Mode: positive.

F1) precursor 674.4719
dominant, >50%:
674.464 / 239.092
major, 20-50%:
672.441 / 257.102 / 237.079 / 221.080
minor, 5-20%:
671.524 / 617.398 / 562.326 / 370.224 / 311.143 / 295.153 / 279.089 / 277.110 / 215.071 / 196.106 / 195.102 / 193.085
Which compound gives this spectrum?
Formula candidates: C36H69NO8P+, score 0.22. Retention 604 s.

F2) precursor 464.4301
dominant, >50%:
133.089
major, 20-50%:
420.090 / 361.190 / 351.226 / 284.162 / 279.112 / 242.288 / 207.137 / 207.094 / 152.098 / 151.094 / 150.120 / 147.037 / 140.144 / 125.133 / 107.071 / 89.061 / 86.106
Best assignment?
Ion formula probably C26H58NO5+. This scan alone may not settle the call. Some main peaks are unassigned, so the spectrum may be mixed. Retention 606 s.

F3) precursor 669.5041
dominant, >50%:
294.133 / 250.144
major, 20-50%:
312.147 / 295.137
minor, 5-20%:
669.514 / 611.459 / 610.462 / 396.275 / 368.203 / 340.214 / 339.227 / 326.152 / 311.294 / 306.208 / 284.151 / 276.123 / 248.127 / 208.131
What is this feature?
Formula candidates: C37H69N2O8+, score 0.08. Retention 614 s.

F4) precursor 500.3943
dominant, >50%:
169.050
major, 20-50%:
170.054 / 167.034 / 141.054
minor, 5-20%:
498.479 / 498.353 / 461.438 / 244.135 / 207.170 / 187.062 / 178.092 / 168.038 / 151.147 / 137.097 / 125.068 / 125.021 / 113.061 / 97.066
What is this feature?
Fragment formulas: 169.050 C8H9O4+, 167.034 C8H7O4+, 141.054 C7H9O3+. Ion formula probably C28H54NO6+. Estimated probability 0.60. Retention 618 s.

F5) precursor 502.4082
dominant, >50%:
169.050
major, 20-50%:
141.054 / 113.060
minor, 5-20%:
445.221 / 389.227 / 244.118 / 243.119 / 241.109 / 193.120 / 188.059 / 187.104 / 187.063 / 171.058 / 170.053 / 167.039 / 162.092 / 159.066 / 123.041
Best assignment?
Fragments: 169.050 C8H9O4+, 141.054 C7H9O3+, 113.060 C6H9O2+. Ion formula probably C28H56NO6+. Estimated probability 0.60. Retention 619 s.
Ranked candidates for C28H52O6 [M+NH4]+: 3,4-bis(decoxycarbonyl)hexanoic acid, CCCCCCCCCCOC(=O)C(CC)C(CC(=O)O)C(=O)OCCCCCCCCCC: 10%; other: 90%

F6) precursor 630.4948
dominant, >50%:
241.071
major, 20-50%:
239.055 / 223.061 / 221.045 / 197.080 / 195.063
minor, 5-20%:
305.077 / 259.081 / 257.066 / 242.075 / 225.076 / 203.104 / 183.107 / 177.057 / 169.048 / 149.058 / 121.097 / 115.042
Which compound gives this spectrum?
Peaks explained: 241.071 C11H13O6+, 239.055 C11H11O6+, 197.080 C10H13O4+, 195.063 C10H11O4+. Ion formula probably C35H68NO8+. Estimated probability 0.58. Retention 624 s.

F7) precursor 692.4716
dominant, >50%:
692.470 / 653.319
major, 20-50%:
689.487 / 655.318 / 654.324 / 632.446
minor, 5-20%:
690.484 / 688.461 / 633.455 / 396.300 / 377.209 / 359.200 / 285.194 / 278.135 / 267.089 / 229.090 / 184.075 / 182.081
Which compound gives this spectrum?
Losses from the precursor: C2H4O2 to 632.446. Retention 627 s.

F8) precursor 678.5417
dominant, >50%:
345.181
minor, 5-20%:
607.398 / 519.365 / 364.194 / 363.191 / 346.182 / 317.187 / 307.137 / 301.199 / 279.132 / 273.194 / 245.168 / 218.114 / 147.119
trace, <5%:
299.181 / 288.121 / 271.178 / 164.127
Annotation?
Formula candidates: C37H77NO7P+, score 0.33. Retention 630 s.

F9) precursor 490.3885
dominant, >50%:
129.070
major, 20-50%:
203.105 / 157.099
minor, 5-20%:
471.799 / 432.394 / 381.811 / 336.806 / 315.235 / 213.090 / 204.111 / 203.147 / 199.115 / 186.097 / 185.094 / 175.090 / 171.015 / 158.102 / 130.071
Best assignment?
Main product ions: 213.090 C14H13O2+, 203.105 C13H15O2+, 157.099 C12H13+, 129.070 C10H9+. Ion formula probably C30H52NO4+. Estimated probability 0.63. Retention 635 s.

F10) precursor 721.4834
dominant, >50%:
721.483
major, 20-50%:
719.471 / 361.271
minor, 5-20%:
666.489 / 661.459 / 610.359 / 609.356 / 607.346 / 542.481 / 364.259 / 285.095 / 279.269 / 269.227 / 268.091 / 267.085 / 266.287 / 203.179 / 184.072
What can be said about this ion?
Losses from the precursor: C2H4O2 to 661.459. Formula candidates: C39H70NaO10+, score 0.08. Retention 645 s.

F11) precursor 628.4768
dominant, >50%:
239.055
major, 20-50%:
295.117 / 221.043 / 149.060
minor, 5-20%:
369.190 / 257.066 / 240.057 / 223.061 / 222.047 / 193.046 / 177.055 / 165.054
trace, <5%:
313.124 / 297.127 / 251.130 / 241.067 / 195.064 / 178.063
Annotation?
Peaks explained: 295.117 C15H19O6+, 239.055 C11H11O6+, 221.043 C11H9O5+, 149.060 C9H9O2+. Ion formula probably C35H66NO8+. Estimated probability 0.64. Retention 651 s.

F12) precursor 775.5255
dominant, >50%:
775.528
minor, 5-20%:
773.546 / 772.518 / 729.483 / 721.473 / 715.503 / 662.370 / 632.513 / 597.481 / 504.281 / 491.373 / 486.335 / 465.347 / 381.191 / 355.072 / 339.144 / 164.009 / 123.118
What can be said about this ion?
Losses from the precursor: C2H6O to 729.483, C2H4O2 to 715.503. Retention 658 s.

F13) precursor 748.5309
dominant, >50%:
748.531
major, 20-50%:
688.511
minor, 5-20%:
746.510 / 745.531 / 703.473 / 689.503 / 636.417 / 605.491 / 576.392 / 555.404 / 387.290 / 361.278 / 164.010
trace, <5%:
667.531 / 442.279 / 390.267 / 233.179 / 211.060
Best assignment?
Losses from the precursor: C2H7N to 703.473, C2H4O2 to 688.511. Retention 661 s.

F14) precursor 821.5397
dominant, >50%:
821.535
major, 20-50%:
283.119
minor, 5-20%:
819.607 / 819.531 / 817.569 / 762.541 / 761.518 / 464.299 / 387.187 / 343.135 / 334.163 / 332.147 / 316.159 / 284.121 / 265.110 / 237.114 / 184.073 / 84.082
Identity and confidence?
Losses from the precursor: C2H4O2 to 761.518. Small ions: 84.082 C5H10N+. Retention 664 s.

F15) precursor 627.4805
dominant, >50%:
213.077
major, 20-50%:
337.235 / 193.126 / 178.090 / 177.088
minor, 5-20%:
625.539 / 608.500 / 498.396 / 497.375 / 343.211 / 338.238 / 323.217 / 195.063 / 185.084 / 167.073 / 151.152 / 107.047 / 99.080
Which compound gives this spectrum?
Ion formula probably C36H67O8+. Another ion of the same compound would help confirm this. Some main peaks are unassigned, so the spectrum may be mixed. Retention 674 s.

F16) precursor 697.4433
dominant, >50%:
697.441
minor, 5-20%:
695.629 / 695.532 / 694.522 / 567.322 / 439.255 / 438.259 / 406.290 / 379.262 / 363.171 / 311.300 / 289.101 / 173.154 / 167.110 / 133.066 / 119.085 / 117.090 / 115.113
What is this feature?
Small ions: 119.085 C9H11+. Retention 678 s.

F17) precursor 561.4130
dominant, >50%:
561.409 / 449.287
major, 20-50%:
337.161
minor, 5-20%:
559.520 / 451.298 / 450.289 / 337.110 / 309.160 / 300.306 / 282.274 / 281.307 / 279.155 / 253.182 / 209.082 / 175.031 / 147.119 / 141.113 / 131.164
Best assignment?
Formula candidates: C29H57N2O8+, score 0.09. Retention 683 s.

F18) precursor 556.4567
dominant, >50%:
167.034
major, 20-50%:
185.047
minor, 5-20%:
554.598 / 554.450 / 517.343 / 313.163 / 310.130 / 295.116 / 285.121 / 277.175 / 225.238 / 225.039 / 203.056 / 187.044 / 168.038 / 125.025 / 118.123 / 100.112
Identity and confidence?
Small ions: 118.123 C6H16NO+, 100.112 C6H14N+. Retention 683 s.

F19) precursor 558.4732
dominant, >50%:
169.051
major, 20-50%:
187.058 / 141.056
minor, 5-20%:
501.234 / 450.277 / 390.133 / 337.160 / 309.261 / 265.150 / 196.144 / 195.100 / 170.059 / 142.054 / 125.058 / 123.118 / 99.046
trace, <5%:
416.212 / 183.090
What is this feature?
Ion formula probably C32H64NO6+. Retention 691 s.

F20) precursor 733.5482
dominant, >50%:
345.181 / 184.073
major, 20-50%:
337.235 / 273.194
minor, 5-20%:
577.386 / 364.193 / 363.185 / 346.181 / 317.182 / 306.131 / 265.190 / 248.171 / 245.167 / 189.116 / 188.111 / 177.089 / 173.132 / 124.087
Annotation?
Main product ions: 317.182 C11H30N2O6P+, 273.194 C17H25N2O+, 184.073 C5H15NO4P+, 173.132 C13H17+. Ion formula probably C39H78N2O8P+. Retention 696 s.

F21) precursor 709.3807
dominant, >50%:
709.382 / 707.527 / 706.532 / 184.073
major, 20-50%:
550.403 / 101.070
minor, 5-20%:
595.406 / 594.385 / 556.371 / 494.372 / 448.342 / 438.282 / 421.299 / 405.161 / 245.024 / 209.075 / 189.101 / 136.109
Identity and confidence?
Small ions: 101.070 C4H9N2O+. Retention 698 s.

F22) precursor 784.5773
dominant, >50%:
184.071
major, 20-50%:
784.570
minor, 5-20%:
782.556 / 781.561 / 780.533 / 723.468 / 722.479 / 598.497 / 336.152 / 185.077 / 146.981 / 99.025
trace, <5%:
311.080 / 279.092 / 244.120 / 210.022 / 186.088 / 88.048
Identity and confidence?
Peaks explained: 598.497 C35H69NO4P+, 311.080 C18H16O3P+, 184.071 C5H15NO4P+. A weak lead: PC 36:3, C44H82NO8P, [M+H]+. Estimated probability 0.58. Retention 740 s.

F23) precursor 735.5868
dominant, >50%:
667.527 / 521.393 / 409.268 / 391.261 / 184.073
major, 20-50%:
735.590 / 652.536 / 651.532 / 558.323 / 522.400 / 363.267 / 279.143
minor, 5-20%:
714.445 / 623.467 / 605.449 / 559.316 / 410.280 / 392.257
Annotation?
Losses from the precursor: C5H8 to 667.527. Formula candidates: C41H84O8P+, score 0.41. Retention 752 s.

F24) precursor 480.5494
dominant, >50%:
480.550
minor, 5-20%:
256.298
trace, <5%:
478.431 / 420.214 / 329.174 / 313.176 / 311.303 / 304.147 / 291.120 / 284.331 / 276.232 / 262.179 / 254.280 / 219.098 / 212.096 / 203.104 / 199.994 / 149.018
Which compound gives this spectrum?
Fragment formulas: 284.331 C19H42N+, 256.298 C17H38N+. Ion formula probably C33H70N+. Retention 755 s.

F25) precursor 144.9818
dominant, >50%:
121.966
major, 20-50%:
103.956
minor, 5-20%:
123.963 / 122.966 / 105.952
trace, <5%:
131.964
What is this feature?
Likely inorganic or metal-containing ion. Estimated probability 0.80. Retention 775 s.

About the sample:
Species: Homo sapiens
Acquired on: maXis
Sample: extract: ethyl acetate and methanol; material: sputum; clinical group: cystic fibrosis; method: Bruker maXis Impact II, C18 reversed-phase LC-MS/MS
Data set: Longitudinal CF Sputum Samples
MassIVE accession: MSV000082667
